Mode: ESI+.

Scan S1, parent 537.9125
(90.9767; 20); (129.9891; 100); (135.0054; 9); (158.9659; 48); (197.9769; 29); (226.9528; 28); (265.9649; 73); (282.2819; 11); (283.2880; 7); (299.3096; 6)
Likely inorganic or metal-containing ion. Confidence 0.80. tR 11.7 min.

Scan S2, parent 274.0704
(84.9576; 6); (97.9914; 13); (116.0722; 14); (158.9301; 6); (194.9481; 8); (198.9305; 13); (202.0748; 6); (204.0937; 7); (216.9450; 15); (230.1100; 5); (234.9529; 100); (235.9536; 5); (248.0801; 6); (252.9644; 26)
The ion is C12H13NNaO5+. This ion alone may not settle the call. Some main peaks are unassigned, so the spectrum may be mixed. tR 2.7 min.

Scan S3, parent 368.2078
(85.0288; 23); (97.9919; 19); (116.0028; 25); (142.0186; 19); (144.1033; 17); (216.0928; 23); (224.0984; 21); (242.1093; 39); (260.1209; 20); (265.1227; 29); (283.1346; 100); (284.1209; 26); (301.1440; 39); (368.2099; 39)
Probably CAR 10:1;O2, C17H31NO6, as [M+Na]+. This ion alone may not settle the call. Confidence 0.72. tR 3.5 min.
Peak formulas, by exact mass: m/z 368.2099 C17H31NNaO6+ precursor | m/z 144.1033 C7H14NO2+ | m/z 85.0288 C4H5O2+

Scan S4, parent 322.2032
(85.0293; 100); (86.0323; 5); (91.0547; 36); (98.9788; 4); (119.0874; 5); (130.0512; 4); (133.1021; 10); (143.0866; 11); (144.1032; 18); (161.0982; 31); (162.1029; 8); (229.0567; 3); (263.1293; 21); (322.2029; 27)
C18H28NO4+; most likely C18H27NO4 as [M+H]+. No structure assigned. Likely class: Fatty Acyls. Confidence 0.84. tR 3.9 min.
Peak formulas, by exact mass: m/z 322.2029 C18H28NO4+ precursor | m/z 263.1293 C15H19O4+ loss of C3H9N | m/z 161.0982 C11H13O+ | m/z 144.1032 C7H14NO2+ | m/z 143.0866 C11H11+ | m/z 133.1021 C10H13+ | m/z 119.0874 C9H11+ | m/z 91.0547 C7H7+ | m/z 85.0293 C4H5O2+

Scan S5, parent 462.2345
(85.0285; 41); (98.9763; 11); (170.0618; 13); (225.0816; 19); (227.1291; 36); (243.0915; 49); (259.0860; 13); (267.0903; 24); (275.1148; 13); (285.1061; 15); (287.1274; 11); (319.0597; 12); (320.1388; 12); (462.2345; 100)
Ion formula probably C21H36NO10+. This scan alone may not settle the call. Confidence 0.84. tR 3.4 min.
Peak formulas, by exact mass: m/z 462.2345 C21H36NO10+ precursor | m/z 320.1388 C13H22NO8+ | m/z 275.1148 C12H19O7+ | m/z 259.0860 C11H15O7+ | m/z 227.1291 C12H19O4+ | m/z 170.0618 C11H8NO+ | m/z 85.0285 C4H5O2+

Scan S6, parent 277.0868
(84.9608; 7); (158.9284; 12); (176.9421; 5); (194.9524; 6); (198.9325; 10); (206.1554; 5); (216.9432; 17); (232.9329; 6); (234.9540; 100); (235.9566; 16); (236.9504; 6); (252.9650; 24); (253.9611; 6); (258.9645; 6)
Likely inorganic or metal-containing ion. Confidence 0.80. tR 1.9 min.

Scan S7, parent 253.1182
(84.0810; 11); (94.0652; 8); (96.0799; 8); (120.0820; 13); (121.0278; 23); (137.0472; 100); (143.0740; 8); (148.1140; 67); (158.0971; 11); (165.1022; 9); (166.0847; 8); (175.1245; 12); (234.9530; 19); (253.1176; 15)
Tentative formulas, best first: C12H17N2O4+ (83% of fragment height). Low-mass fragments fit 84.0810 C5H10N+. tR 0.6 min.

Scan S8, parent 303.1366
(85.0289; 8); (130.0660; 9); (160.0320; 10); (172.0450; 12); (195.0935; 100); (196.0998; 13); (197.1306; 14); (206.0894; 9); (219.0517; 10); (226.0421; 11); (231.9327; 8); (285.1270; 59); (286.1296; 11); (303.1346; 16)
Ion formula probably C16H19N2O4+. Confidence 0.54. tR 2.3 min.
Peak formulas, by exact mass: m/z 303.1346 C16H19N2O4+ precursor | m/z 285.1270 C16H17N2O3+ loss of H2O | m/z 195.0935 C13H11N2+ | m/z 130.0660 C9H8N+ | m/z 85.0289 C4H5O2+

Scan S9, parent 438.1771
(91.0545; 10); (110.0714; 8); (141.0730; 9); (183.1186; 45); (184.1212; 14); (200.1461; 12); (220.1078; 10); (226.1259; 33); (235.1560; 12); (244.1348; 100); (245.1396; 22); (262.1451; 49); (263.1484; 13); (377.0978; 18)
C21H28NO9+; most likely C21H27NO9 as [M+H]+. No structure assigned. Likely class: Organooxygen compounds. Confidence 0.77. tR 2.9 min.
Peak formulas, by exact mass: m/z 262.1451 C15H20NO3+ | m/z 244.1348 C15H18NO2+ | m/z 235.1560 C11H23O5+ | m/z 226.1259 C15H16NO+ | m/z 200.1461 C14H18N+ | m/z 183.1186 C14H15+ | m/z 91.0545 C7H7+

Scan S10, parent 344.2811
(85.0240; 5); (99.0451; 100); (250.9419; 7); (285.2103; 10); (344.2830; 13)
Ion formula probably C19H38NO4+. Confidence 0.77. tR 5.6 min.
Peak formulas, by exact mass: m/z 344.2830 C19H38NO4+ precursor | m/z 285.2103 C16H29O4+ loss of C3H9N | m/z 99.0451 C5H7O2+

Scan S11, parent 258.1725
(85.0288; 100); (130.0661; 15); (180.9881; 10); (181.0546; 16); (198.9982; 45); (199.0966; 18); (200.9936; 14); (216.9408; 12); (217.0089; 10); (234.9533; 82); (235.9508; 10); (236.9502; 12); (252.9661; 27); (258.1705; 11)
The ion is C13H24NO4+. Some main peaks are unassigned, so the spectrum may be mixed. tR 2.5 min.

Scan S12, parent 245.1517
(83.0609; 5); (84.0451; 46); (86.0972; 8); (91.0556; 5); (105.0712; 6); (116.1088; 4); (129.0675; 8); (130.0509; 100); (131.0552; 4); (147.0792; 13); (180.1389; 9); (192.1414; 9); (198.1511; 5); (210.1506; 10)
[M+H]+ of C11H20N2O4, probably hexanoylglutamine, CCCCCC(=O)NC(CCC(N)=O)C(=O)O. Confidence 0.74. tR 2.6 min.
Structure candidates for C11H20N2O4 [M+H]+, most likely first: hexanoylglutamine, CCCCCC(=O)NC(CCC(N)=O)C(=O)O, p=74% | not listed, p=26%
Peak formulas, by exact mass: m/z 147.0792 C5H11N2O3+ (*NC(CCC(N)=O)C(=O)O) | m/z 130.0509 C5H8NO3+ (*C(CCC(N)=O)C(=O)O) | m/z 129.0675 C5H9N2O2+ | m/z 116.1088 C6H14NO+ (*NC(=O)CCCCC) | m/z 105.0712 C8H9+ | m/z 91.0556 C7H7+ | m/z 86.0972 C5H12N+ | m/z 84.0451 C4H6NO+ | m/z 83.0609 C4H7N2+

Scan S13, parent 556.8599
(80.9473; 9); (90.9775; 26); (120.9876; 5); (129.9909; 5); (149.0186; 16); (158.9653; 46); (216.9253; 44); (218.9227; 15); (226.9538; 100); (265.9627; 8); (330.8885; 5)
Likely inorganic or metal-containing ion. Confidence 0.80. tR 10.9 min.

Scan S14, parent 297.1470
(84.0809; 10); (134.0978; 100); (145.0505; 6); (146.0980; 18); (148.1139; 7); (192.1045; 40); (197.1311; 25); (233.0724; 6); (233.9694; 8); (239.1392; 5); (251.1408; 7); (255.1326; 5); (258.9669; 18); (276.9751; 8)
C14H21N2O5+; most likely C14H20N2O5 as [M+H]+. No structure assigned. This scan alone may not settle the call. Confidence 0.91. tR 3.0 min.
Structure candidates for C14H20N2O5 [M+H]+, most likely first: CC(=O)NC(CCCCn1cccc1C(=O)CO)C(=O)O (in silico), p=10% | CC(=O)NC(CCCCn1c(C=O)ccc1CO)C(=O)O (in silico), p=3% | not listed, p=87%
Peak formulas, by exact mass: m/z 251.1408 C13H19N2O3+ loss of CH2O2 | m/z 239.1392 C12H19N2O3+ loss of C2H2O2 | m/z 197.1311 C10H17N2O2+ | m/z 192.1045 C11H14NO2+ | m/z 148.1139 C10H14N+ | m/z 146.0980 C10H12N+ | m/z 145.0505 C6H9O4+ | m/z 134.0978 C9H12N+ | m/z 84.0809 C5H10N+

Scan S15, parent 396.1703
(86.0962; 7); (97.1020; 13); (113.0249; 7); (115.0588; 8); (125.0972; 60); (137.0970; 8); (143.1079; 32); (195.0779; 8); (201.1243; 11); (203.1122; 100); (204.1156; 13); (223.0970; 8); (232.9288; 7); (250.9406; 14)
Ion formula probably C16H30NO8S+. Confidence 0.78. tR 3.3 min.
Peak formulas, by exact mass: m/z 203.1122 C10H19O2S+ | m/z 143.1079 C8H15O2+ | m/z 137.0970 C9H13O+ | m/z 125.0972 C8H13O+ | m/z 115.0588 C6H11S+ | m/z 113.0249 C5H5O3+ | m/z 97.1020 C7H13+ | m/z 86.0962 C5H12N+

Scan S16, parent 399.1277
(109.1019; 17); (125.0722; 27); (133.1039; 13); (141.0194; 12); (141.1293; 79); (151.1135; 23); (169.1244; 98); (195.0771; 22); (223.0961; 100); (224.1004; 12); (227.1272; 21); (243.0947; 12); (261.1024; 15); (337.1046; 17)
Ion formula probably C16H24NaO10+. Confidence 0.70. tR 3.2 min.
Peak formulas, by exact mass: m/z 223.0961 C10H16NaO4+ | m/z 169.1244 C10H17O2+ | m/z 151.1135 C10H15O+ | m/z 141.1293 C9H17O+ | m/z 141.0194 C6H5O4+ | m/z 133.1039 C10H13+ | m/z 109.1019 C8H13+

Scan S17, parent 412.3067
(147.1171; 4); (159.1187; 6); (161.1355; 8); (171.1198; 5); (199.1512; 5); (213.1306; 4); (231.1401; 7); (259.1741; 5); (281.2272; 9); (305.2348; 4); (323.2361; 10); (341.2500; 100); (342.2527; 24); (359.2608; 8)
Tentatively Norcholic acid, CC(CC(=O)O)C1CCC2C3C(O)CC4CC(O)CCC4(C)C3CC(O)C12C (C23H38O5, [M+NH4]+). Confidence 0.52. tR 4.8 min.
Structure candidates for C23H38O5 [M+NH4]+, most likely first: Norcholic acid, CC(CC(=O)O)C1CCC2C3C(O)CC4CC(O)CCC4(C)C3CC(O)C12C, p=52% | CC(CCC(=O)O)C1CCC2C1C(O)CC1C2C(O)CC2CC(O)CCC21C, p=8% | CC(CCC(=O)O)C1CCC2C3C(O)CC4CC(O)CCC4C3CC(O)C12C, p=5% | Noravicholic acid, CC(CC(=O)O)C1C(O)CC2C3C(O)CC4CC(O)CCC4(C)C3CCC21C, p=4% | CC(CCC(=O)O)C1C(O)CC2C1CCC1C2C(O)CC2CC(O)CCC21C, p=4% | not listed, p=27%
Peak formulas, by exact mass: m/z 359.2608 C23H35O3+ loss of 2 H2O + NH3 | m/z 341.2500 C23H33O2+ loss of H9NO3 | m/z 323.2361 C23H31O+ loss of H11NO4 | m/z 281.2272 C21H29+ | m/z 213.1306 C15H17O+ | m/z 199.1512 C15H19+ | m/z 171.1198 C13H15+ | m/z 161.1355 C12H17+ | m/z 159.1187 C12H15+ | m/z 147.1171 C11H15+

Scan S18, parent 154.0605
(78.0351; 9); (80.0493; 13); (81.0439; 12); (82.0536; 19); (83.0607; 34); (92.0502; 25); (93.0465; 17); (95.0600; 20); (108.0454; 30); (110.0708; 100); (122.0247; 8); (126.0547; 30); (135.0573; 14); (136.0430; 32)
Neutral losses: CO2 to 110.0708. tR 0.3 min.

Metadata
Source: Homo sapiens
Acquired on: impact
Material: Urine
Method: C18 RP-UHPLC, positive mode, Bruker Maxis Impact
Clinical group: type 1 diabetes
Dataset: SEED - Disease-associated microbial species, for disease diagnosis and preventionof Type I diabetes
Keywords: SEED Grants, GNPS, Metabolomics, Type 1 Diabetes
